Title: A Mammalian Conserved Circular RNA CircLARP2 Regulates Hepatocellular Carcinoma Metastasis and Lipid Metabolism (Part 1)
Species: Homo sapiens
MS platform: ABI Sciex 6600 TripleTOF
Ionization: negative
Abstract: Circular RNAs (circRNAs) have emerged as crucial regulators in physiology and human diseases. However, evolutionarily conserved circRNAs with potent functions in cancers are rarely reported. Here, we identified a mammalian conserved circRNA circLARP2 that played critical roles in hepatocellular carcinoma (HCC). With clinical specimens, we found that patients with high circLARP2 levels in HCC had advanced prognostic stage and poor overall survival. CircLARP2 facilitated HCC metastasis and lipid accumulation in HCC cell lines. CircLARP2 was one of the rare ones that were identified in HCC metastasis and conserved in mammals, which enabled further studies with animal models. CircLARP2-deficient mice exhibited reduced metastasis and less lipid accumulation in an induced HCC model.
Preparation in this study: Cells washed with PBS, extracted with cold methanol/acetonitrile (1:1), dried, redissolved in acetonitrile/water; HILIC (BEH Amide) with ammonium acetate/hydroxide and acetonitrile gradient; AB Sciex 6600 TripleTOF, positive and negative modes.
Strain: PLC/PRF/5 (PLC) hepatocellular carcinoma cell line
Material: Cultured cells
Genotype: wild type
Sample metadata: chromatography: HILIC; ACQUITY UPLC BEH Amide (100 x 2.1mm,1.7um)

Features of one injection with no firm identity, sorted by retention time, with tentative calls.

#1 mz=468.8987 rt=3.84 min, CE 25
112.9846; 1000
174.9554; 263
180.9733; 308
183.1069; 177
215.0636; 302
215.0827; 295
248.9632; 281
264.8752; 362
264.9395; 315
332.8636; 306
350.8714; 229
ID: Reads as inorganic or metal-containing ion. Confidence 0.80.

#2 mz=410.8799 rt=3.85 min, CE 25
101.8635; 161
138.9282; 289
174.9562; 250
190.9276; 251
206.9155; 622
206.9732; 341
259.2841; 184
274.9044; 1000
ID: Reads as inorganic or metal-containing ion. Confidence 0.80.

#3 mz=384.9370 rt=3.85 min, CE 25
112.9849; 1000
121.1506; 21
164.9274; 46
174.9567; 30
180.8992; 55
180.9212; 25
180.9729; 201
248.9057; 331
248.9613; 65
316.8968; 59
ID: Reads as inorganic or metal-containing ion. Confidence 0.80.

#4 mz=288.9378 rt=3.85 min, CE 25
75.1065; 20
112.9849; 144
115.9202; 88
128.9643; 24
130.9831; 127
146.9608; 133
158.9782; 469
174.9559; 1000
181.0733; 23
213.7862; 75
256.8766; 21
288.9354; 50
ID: Reads as inorganic or metal-containing ion. Confidence 0.80.

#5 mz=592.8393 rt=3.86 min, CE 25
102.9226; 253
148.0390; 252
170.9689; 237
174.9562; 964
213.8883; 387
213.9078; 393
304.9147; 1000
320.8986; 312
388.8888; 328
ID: Reads as inorganic or metal-containing ion. Confidence 0.80.

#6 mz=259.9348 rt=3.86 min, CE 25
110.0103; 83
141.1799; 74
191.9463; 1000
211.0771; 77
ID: Reads as inorganic or metal-containing ion. A better scan would help confirm this. Confidence 0.78.

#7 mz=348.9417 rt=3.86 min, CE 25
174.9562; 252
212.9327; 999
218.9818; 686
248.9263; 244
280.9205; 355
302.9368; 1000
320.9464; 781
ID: Reads as inorganic or metal-containing ion. Confidence 0.80. The spectrum may be mixed.

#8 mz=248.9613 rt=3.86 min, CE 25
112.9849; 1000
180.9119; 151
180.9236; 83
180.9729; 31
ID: Tentative composition C10H2O6P-. Possibly formed in the source. Much of the strong signal is not assigned to this ion. The spectrum may be mixed.

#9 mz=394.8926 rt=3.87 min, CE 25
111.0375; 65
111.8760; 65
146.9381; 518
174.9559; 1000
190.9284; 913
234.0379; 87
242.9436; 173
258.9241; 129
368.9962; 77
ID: Reads as inorganic or metal-containing ion. Confidence 0.80.

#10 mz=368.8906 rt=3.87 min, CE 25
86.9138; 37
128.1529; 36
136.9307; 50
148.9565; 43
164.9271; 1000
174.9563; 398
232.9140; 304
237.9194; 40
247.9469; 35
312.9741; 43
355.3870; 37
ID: Reads as inorganic or metal-containing ion. Confidence 0.80.

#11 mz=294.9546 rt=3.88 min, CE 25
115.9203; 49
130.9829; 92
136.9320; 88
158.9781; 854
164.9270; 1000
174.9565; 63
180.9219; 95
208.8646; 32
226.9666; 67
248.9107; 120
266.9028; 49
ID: Reads as inorganic or metal-containing ion. Confidence 0.80.

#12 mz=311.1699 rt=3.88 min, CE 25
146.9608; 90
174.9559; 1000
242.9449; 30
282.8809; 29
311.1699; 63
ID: Tentative composition C17H27O3S-. The call may need more than this one scan. Much of the strong signal is not assigned to this ion. The spectrum may be mixed.

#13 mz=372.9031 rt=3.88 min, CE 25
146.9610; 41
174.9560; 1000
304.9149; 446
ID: Reads as inorganic or metal-containing ion. Confidence 0.80.

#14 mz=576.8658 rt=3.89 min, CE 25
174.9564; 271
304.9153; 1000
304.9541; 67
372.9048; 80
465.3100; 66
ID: Reads as inorganic or metal-containing ion. A better scan would help confirm this. Confidence 0.78.

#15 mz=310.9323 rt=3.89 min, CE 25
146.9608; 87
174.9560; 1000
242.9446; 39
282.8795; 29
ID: Reads as inorganic or metal-containing ion. Confidence 0.80.
